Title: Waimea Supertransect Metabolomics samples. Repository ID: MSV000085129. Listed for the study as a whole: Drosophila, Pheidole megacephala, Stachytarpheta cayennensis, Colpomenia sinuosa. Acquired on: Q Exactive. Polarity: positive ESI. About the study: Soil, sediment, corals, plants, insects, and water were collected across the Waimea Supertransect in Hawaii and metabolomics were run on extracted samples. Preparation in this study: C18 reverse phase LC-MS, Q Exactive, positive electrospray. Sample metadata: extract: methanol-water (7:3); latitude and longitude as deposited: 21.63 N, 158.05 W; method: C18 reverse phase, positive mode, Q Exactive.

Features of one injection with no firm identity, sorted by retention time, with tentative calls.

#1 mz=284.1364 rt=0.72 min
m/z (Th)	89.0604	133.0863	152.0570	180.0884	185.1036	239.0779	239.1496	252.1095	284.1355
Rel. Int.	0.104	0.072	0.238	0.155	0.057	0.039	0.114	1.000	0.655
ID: Small ions: 133.0863 C6H13O3+, 89.0604 C4H9O2+. No formula scored well. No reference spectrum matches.

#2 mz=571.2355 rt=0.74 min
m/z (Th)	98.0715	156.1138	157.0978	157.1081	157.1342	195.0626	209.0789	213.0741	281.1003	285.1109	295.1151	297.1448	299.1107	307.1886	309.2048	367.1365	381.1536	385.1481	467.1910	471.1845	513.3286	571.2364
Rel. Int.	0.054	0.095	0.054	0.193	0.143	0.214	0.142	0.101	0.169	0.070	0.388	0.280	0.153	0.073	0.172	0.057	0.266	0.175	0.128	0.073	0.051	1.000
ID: C25H40NaO13+; most likely C25H40O13 as [M+Na]+. No structure assigned. Confidence 0.93.
Chance of each structure for C25H40O13 [M+Na]+: 18% COC(=O)CC(C)OC(=O)CC(C)OC(=O)CC(C)OC(=O)CC(C)OC(=O)CC(C)OC(=O)CC(C)O (in silico); 4% CCC(O)C(=O)OC(CC)C(=O)OC(CC)C(=O)OC(CC)C(=O)OC(CC)C(=O)OC(CC)C(=O)OC; 78% other

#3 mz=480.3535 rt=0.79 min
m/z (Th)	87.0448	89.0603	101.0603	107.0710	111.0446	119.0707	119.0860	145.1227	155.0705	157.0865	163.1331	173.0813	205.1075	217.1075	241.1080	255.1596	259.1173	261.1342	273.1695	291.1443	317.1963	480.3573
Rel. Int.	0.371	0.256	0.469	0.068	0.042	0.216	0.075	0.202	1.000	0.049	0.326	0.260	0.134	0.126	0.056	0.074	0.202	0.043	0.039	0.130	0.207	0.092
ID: Assigned ions: 155.0705 C8H11O3+, 101.0603 C5H9O2+, 87.0448 C4H7O2+. Ion formula probably C24H50NO8+. Confidence 0.51.
